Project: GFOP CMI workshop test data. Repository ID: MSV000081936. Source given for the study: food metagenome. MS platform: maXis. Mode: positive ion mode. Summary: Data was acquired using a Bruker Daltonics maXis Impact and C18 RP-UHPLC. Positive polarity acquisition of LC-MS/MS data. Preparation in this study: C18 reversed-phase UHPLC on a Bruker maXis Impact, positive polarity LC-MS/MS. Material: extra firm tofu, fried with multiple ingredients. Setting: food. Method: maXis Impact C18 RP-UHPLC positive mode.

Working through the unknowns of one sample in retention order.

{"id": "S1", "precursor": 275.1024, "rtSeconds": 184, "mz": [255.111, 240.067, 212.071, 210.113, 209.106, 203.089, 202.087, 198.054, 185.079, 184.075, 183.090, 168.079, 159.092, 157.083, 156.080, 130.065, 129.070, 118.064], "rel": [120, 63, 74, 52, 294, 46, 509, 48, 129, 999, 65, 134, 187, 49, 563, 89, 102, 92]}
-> Tentative formulas, best first: C14H15N2O4+ (score 0.97, explains 58%). Top candidate: [M+H]+ of C14H14N2O4. Assuming C14H15N2O4+: peaks explained: 212.071 C13H10NO2+, 202.087 C12H12NO2+, 198.054 C12H8NO2+, 184.075 C12H10NO+, 168.079 C12H10N+, 159.092 C10H11N2+, 156.080 C11H10N+, 130.065 C9H8N+, 129.070 C10H9+, 118.064 C8H8N+.

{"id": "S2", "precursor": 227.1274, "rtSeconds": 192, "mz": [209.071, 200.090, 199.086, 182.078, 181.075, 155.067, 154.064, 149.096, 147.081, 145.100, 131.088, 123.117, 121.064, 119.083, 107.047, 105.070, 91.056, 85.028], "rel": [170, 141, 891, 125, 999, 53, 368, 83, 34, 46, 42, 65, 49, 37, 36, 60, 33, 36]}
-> Composition C12H19O4+; not identified further. A better scan would help confirm this. Much of the strong signal is not assigned to this ion.

{"id": "S3", "precursor": 302.1495, "rtSeconds": 198, "mz": [284.114, 283.108, 247.089, 239.082, 237.104, 235.086, 211.085, 185.072, 170.058, 167.057, 167.034, 160.094, 159.091, 144.079, 132.080, 130.064, 114.056, 110.070], "rel": [120, 564, 202, 233, 106, 122, 365, 193, 154, 89, 154, 126, 999, 112, 386, 183, 100, 104], "ion": ["", "", "", "", "", "C15H11N2O+ loss of CH9NO2", "C13H11N2O+ loss of C3H9NO2", "", "", "", "", "", "C10H11N2+ loss of C6H9NO3", "", "C9H10N+ loss of C7H10N2O3", "C9H8N+ loss of C7H12N2O3", "", ""]}
-> [M+H]+ of C16H19N3O3; probably trp-pro, NC(Cc1c[nH]c2ccccc12)C(=O)N1CCCC1C(=O)O or a near isomer. Class: Carboxylic acids and derivatives. A better scan would help confirm this.
Ranked candidates for C16H19N3O3 [M+H]+: trp-pro, NC(Cc1c[nH]c2ccccc12)C(=O)N1CCCC1C(=O)O: 0.79; something else: 0.21

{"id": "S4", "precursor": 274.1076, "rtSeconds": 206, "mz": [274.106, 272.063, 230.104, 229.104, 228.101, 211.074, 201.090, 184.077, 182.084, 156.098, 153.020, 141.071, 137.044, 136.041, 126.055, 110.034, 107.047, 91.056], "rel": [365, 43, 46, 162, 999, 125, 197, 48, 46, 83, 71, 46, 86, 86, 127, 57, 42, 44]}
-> Losses from the precursor: CH2O2 to 228.101. Tentative formulas, best first: C15H16NO4+ (score 0.88, explains 39%). Top candidate: [M+H]+ of C15H15NO4. Assuming C15H16NO4+: fragment formulas: 228.101 C14H14NO2+, 211.074 C14H11O2+, 201.090 C13H13O2+, 126.055 C6H8NO2+.

{"id": "S5", "precursor": 334.1286, "rtSeconds": 209, "mz": [334.128, 318.178, 266.105, 234.114, 207.063, 196.092, 195.084, 194.081, 193.049, 192.101, 188.069, 176.070, 164.071, 160.098, 148.075, 141.054, 114.054, 81.035], "rel": [112, 59, 56, 50, 74, 51, 140, 999, 70, 285, 49, 58, 44, 51, 90, 170, 59, 44], "ion": ["precursor", "", "", "", "", "", "", "C10H12NO3+ loss of C7H8O3", "C10H9O4+ loss of C7H11NO2", "C11H14NO2+ loss of C6H6O4", "C11H10NO2+ loss of C6H10O4", "C10H10NO2+ loss of C7H10O4", "C9H10NO2+ loss of C8H10O4", "", "C9H10NO+ loss of C8H10O5", "C7H9O3+ loss of C10H11NO3", "C5H8NO2+", ""]}
-> Likely formula C17H19NO6 ([M+H]+, ion C17H20NO6+).

{"id": "S6", "precursor": 342.2383, "rtSeconds": 211, "mz": [340.196, 230.158, 229.154, 204.070, 201.103, 183.149, 183.089, 182.120, 181.049, 177.053, 174.094, 171.077, 156.080, 144.081, 125.073, 116.073, 86.096, 70.066], "rel": [39, 95, 999, 61, 62, 89, 60, 55, 59, 66, 69, 42, 141, 39, 72, 50, 71, 127], "ion": ["", "", "C11H21N2O3+ loss of C6H11NO", "", "", "C10H19N2O+ loss of C7H13NO3", "", "", "C9H9O4+ loss of C8H23N3", "C10H9O3+ loss of C7H23N3O", "", "", "C11H10N+ loss of C6H22N2O4", "", "", "", "C5H12N+", "C4H8N+"]}
-> [M+H]+ of C17H31N3O4; a weak lead is diprotin A, CCC(C)C(N)C(=O)N1CCCC1C(=O)NC(C(=O)O)C(C)CC or something close to it.
Ranked candidates for C17H31N3O4 [M+H]+: diprotin A, CCC(C)C(N)C(=O)N1CCCC1C(=O)NC(C(=O)O)C(C)CC: 0.34; Ile-Pro-Leu, CCC(C)C(N)C(=O)N1CCCC1C(=O)NC(CC(C)C)C(=O)O: 0.05; CCC(C)C(N)C(=O)N1CCC(C(=O)NC(C(=O)O)C(C)C)CC1: 0.04; Leu-Pro-Ile, CCC(C)C(NC(=O)C1CCCN1C(=O)C(N)CC(C)C)C(=O)O: 0.04; CCC(C)C(N)C(=O)N1CCCC1C(=O)NC(C(=O)OC)C(C)C (in silico): 0.03; something else: 0.50

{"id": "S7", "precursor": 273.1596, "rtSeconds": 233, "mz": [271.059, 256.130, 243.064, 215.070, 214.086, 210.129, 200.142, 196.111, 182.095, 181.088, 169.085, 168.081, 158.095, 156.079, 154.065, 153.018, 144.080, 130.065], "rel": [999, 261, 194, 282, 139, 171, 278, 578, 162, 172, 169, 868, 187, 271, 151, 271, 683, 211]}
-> Best ion formula, uncertain: C16H21N2O2+. The call may need more than this one scan.

{"id": "S8", "precursor": 608.3851, "rtSeconds": 235, "mz": [263.104, 255.065, 235.107, 207.065, 181.050, 178.057, 177.113, 177.054, 146.030, 145.028, 133.085], "rel": [60, 75, 47, 29, 125, 92, 24, 999, 27, 149, 47], "ion": ["", "C15H11O4+", "", "", "C9H9O4+", "", "", "C10H9O3+", "", "C9H5O2+", ""]}
-> Likely HO-PEG13-OH, OCCOCCOCCOCCOCCOCCOCCOCCOCCOCCOCCOCCOCCO (C26H54O14, [M+NH4]+). Class: Organooxygen compounds. A better scan would help confirm this.
Ranked candidates for C26H54O14 [M+NH4]+: HO-PEG13-OH, OCCOCCOCCOCCOCCOCCOCCOCCOCCOCCOCCOCCOCCO: 0.78; something else: 0.22

{"id": "S9", "precursor": 265.0968, "rtSeconds": 238, "mz": [265.097, 248.091, 247.086, 235.087, 220.096, 219.091, 209.110, 208.091, 207.089, 206.083, 205.075, 185.071, 167.059, 142.122], "rel": [999, 86, 481, 112, 70, 236, 29, 37, 318, 979, 37, 137, 128, 39], "ion": ["precursor", "", "C16H11N2O+ loss of H2O", "", "", "C15H11N2+ loss of CH2O2", "", "", "", "C14H10N2+•", "", "C11H9N2O+ loss of C5H4O", "C11H7N2+ (piece *c1nccc2c1[nH]c1ccccc12)", ""]}
-> Likely Perlolyrine, OCc1ccc(-c2nccc3c2[nH]c2ccccc23)o1 (C16H12N2O2, [M+H]+).
Ranked candidates for C16H12N2O2 [M+H]+: Perlolyrine, OCc1ccc(-c2nccc3c2[nH]c2ccccc23)o1: 0.74; something else: 0.26

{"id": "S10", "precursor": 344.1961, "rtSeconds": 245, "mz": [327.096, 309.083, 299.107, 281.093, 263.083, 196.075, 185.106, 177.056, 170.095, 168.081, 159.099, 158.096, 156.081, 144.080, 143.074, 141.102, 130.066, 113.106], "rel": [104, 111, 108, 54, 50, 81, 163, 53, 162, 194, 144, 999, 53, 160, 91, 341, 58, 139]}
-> Fragments with one fitting formula: 170.095 C12H12N+, 158.096 C11H12N+, 156.081 C11H10N+, 141.102 C7H13N2O+. Tentative formulas, best first: C19H26N3O3+ (score 0.16, explains 44%).

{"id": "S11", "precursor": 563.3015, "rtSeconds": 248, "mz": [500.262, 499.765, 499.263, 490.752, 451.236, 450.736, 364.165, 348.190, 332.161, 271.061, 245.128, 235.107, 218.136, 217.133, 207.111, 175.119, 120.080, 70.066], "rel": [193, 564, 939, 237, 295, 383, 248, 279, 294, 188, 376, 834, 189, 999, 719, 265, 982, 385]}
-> Fragments with one fitting formula: 120.080 C8H10N+.

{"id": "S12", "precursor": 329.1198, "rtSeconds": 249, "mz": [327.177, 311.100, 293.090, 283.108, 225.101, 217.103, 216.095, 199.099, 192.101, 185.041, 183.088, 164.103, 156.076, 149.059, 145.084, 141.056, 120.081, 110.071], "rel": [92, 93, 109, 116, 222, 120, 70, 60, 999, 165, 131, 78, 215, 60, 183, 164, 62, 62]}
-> Fragments with one fitting formula: 156.076 C6H10N3O2+, 120.081 C8H10N+, 110.071 C5H8N3+.

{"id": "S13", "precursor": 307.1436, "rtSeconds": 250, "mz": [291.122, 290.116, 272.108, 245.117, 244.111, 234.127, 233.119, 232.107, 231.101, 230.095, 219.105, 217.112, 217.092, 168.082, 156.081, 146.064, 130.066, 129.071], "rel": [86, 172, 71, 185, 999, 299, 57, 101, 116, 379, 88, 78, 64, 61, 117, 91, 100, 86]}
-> Losses from the precursor: NH3 to 290.116. Tentative formulas, best first: C19H19N2O2+ (score 0.93, explains 39%). Top candidate: [M+H]+ of C19H18N2O2. Assuming C19H19N2O2+: fragments: 290.116 C19H16NO2+, 244.111 C18H14N+, 234.127 C17H16N+, 230.095 C17H12N+, 156.081 C11H10N+, 130.066 C9H8N+.

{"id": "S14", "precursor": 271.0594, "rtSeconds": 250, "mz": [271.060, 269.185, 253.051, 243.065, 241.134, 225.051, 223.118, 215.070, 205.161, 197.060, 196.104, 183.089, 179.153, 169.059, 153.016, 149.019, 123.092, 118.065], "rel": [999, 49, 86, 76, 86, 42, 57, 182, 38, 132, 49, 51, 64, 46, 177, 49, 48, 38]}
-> Composition C15H11O5+; not identified further.

{"id": "S15", "precursor": 541.0952, "rtSeconds": 255, "mz": [541.094, 523.076, 498.104, 497.101, 456.104, 455.095, 363.040, 345.030, 309.090, 294.046, 293.042, 284.090, 282.128, 272.062, 271.058, 256.065, 255.066, 161.096], "rel": [476, 38, 41, 97, 46, 128, 50, 46, 36, 216, 999, 143, 34, 43, 184, 55, 639, 72], "ion": ["precursor", "", "", "", "", "", "", "", "", "", "C15H10NaO5+", "", "", "", "C15H11O5+", "", "C15H11O4+", "C11H13O+"]}
-> [M+Na]+ of C24H22O13; probably O=C(O)CC(=O)OCC1OC(Oc2cc(O)c3c(=O)cc(-c4ccc(O)cc4)oc3c2)C(O)C(O)C1O or a near isomer.
Ranked candidates for C24H22O13 [M+Na]+: O=C(O)CC(=O)OCC1OC(Oc2cc(O)c3c(=O)cc(-c4ccc(O)cc4)oc3c2)C(O)C(O)C1O: 0.25; Malonylgenistin, O=C(O)CC(=O)OCC1OC(Oc2cc(O)c3c(=O)c(-c4ccc(O)cc4)coc3c2)C(O)C(O)C1O: 0.05; something else: 0.70

{"id": "S16", "precursor": 665.2819, "rtSeconds": 256, "mz": [623.034, 622.027, 616.256, 615.247, 520.776, 476.179, 475.173, 474.166, 337.137, 320.135, 319.127, 313.119, 303.131, 302.121, 301.119, 206.081, 204.064, 151.038], "rel": [124, 999, 182, 377, 96, 153, 325, 300, 130, 199, 973, 220, 168, 131, 689, 135, 296, 89], "ion": ["", "", "", "", "", "C26H26N3O6+ loss of C8H15NO4", "", "", "", "C16H20N2O5+•", "C16H19N2O5+", "C20H15N3O+•", "C13H21NO7+•", "", "C16H17N2O4+", "C11H12NO3+", "C9H8N4O2+•", "C8H7O3+"]}
-> Best ion formula, uncertain: C34H41N4O10+.

{"id": "S17", "precursor": 311.0807, "rtSeconds": 262, "mz": [311.080, 245.103, 230.080, 218.023, 173.058, 157.079, 157.013, 156.076, 156.011, 155.068, 154.060, 141.053, 127.050, 125.059, 110.060, 109.048, 108.044, 92.050], "rel": [153, 107, 44, 75, 81, 59, 21, 999, 369, 74, 109, 35, 37, 27, 35, 29, 361, 196], "ion": ["precursor", "C12H13N4O2+ loss of H2O2S", "", "C6H8N3O4S+ (piece *S(=O)(=O)Nc1cc(OC)nc(OC)n1)", "", "", "", "C6H10N3O2+ (piece *Nc1cc(OC)nc(OC)n1)", "C6H6NO2S+ (piece *S(=O)(=O)c1ccc(N)cc1)", "", "C6H8N3O2+ (piece *Nc1cc(OC)nc(OC)n1)", "", "", "", "", "", "C6H6NO+", "C6H6N+ (piece *c1ccc(N)cc1)"]}
-> Likely Sulfadimethoxine, COc1cc(NS(=O)(=O)c2ccc(N)cc2)nc(OC)n1 (C12H14N4O4S, [M+H]+). Class: Benzene and substituted derivatives.
Ranked candidates for C12H14N4O4S [M+H]+: Sulfadimethoxine, COc1cc(NS(=O)(=O)c2ccc(N)cc2)nc(OC)n1: 0.79; sulphamoprine, COc1cc(OC)nc(NS(=O)(=O)c2ccc(N)cc2)n1: 0.09; Sulfadoxine, COc1ncnc(NS(=O)(=O)c2ccc(N)cc2)c1OC: 0.05; something else: 0.07

{"id": "S18", "precursor": 309.0863, "rtSeconds": 272, "mz": [309.087, 282.095, 281.092, 265.087, 264.083, 263.081, 235.086, 234.080, 232.062, 221.069, 217.078, 207.090, 206.083, 205.077, 180.082], "rel": [79, 24, 152, 25, 194, 999, 77, 28, 24, 20, 23, 63, 151, 36, 23], "ion": ["precursor", "", "C16H13N2O3+ loss of CO", "", "", "C16H11N2O2+ loss of CH2O2", "C15H11N2O+ loss of C2H2O3", "", "", "", "", "", "C14H10N2+•", "", ""]}
-> Likely Flazin, O=C(O)c1cc2c([nH]c3ccccc32)c(-c2ccc(CO)o2)n1 (C17H12N2O4, [M+H]+).
Ranked candidates for C17H12N2O4 [M+H]+: Flazin, O=C(O)c1cc2c([nH]c3ccccc32)c(-c2ccc(CO)o2)n1: 0.81; something else: 0.19

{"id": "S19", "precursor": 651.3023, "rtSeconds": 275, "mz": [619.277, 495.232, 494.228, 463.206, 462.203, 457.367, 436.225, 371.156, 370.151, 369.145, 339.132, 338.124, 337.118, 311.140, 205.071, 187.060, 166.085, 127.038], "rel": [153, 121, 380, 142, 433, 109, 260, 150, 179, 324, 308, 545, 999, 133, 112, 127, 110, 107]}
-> Losses from the precursor: CH4O to 619.277. Fragments with one fitting formula: 127.038 C6H7O3+.

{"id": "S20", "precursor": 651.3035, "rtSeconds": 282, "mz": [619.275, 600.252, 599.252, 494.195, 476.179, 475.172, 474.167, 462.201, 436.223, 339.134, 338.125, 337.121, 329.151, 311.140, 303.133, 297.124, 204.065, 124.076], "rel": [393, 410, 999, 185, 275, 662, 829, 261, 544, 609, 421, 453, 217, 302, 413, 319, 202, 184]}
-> Losses from the precursor: CH4O to 619.275. Fragments with one fitting formula: 124.076 C7H10NO+.

{"id": "S21", "precursor": 424.1142, "rtSeconds": 285, "mz": [424.110, 422.216, 310.091, 309.089, 291.077, 282.094, 281.093, 265.084, 264.085, 263.081, 235.088, 207.091, 206.082, 205.075], "rel": [46, 20, 38, 186, 51, 52, 261, 22, 197, 999, 33, 25, 56, 22], "ion": ["precursor", "", "", "C20H11N3O+•", "", "", "", "", "", "C16H11N2O2+ loss of C5H7NO5", "", "", "", ""]}
-> Likely formula C21H17N3O7 ([M+H]+, ion C21H18N3O7+).
Ranked candidates for C21H17N3O7 [M+H]+: O=C(O)CC(NC(=O)c1cc2c([nH]c3ccccc32)c(-c2ccc(CO)o2)n1)C(=O)O (in silico): 0.17; something else: 0.83

{"id": "S22", "precursor": 633.2917, "rtSeconds": 286, "mz": [633.294, 602.267, 601.264, 511.230, 510.223, 480.221, 479.206, 478.198, 461.194, 460.188, 372.162, 371.159, 370.148, 369.145, 339.133, 338.125, 337.119, 297.123], "rel": [156, 225, 450, 473, 999, 114, 191, 393, 157, 280, 210, 626, 205, 543, 710, 498, 666, 161], "ion": ["precursor", "", "C33H37N4O7+ loss of CH4O", "", "C27H32N3O7+ loss of C7H9NO", "C22H32N4O8+•", "C28H31O7+ loss of C6H10N4O", "", "C28H29O6+ loss of C6H12N4O2", "C31H26NO3+ loss of C3H15N3O5", "", "C20H23N2O5+", "", "C23H19N3O2+•", "C19H19N2O4+", "C19H18N2O4+•", "C19H17N2O4+", "C17H17N2O3+"]}
-> [M+H]+ of C34H40N4O8; best candidate, uncertain: C=CC1=C(C)C(Cc2[nH]c(C3c4[nH]c(CC5NC(=O)C(C)=C5CCO)c(C)c4C(=O)C3C(=O)OC)c(CCC(=O)O)c2C)NC1=O.
Ranked candidates for C34H40N4O8 [M+H]+: C=CC1=C(C)C(Cc2[nH]c(C3c4[nH]c(CC5NC(=O)C(C)=C5CCO)c(C)c4C(=O)C3C(=O)OC)c(CCC(=O)O)c2C)NC1=O: 0.63; something else: 0.37

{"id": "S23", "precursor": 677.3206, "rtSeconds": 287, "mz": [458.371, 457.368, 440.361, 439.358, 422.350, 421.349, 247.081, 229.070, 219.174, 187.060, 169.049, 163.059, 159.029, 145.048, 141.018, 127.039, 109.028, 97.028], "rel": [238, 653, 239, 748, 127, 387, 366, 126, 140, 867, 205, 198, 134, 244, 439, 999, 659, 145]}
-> Fragments with one fitting formula: 127.039 C6H7O3+, 109.028 C6H5O2+, 97.028 C5H5O2+.

{"id": "S24", "precursor": 975.5187, "rtSeconds": 288, "mz": [615.388, 458.371, 457.367, 455.353, 440.364, 439.358, 422.353, 421.344, 409.347, 399.328, 339.092, 321.084, 203.180, 177.039, 163.060, 159.030, 145.050, 141.018], "rel": [160, 380, 919, 120, 346, 999, 114, 422, 77, 84, 78, 80, 100, 78, 343, 142, 198, 259], "ion": ["C36H55O8+", "", "C30H49O3+", "", "", "", "C30H46O+•", "C30H45O+", "C29H45O+", "", "C12H19O11+", "", "", "C6H9O6+", "C6H11O5+", "", "C6H9O4+", "C6H5O4+"]}
-> Likely formula C48H78O20 ([M+H]+, ion C48H79O20+).

{"id": "S25", "precursor": 633.2925, "rtSeconds": 292, "mz": [603.266, 602.269, 601.266, 510.230, 480.211, 479.204, 478.200, 461.189, 460.184, 372.169, 371.160, 369.145, 340.137, 339.133, 338.126, 337.118, 297.125, 271.055], "rel": [105, 239, 618, 79, 100, 148, 335, 187, 293, 77, 346, 161, 271, 999, 298, 387, 127, 101], "ion": ["", "", "C33H37N4O7+ loss of CH4O", "", "C26H30N3O6+ loss of C8H11NO2", "", "C31H28NO4+ loss of C3H13N3O4", "C23H29N2O8+ loss of C11H12N2", "C26H26N3O5+ loss of C8H15NO3", "C23H22N3O2+", "C20H23N2O5+", "C20H21N2O5+", "", "C19H19N2O4+", "C19H18N2O4+•", "C19H17N2O4+", "C20H15N3+•", "C10H11N2O7+"]}
-> [M+H]+ of C34H40N4O8; best candidate, uncertain: C=CC1=C(C)C(Cc2[nH]c(C3c4[nH]c(CC5NC(=O)C(C)=C5CCO)c(C)c4C(=O)C3C(=O)OC)c(CCC(=O)O)c2C)NC1=O.
Ranked candidates for C34H40N4O8 [M+H]+: C=CC1=C(C)C(Cc2[nH]c(C3c4[nH]c(CC5NC(=O)C(C)=C5CCO)c(C)c4C(=O)C3C(=O)OC)c(CCC(=O)O)c2C)NC1=O: 0.63; something else: 0.37
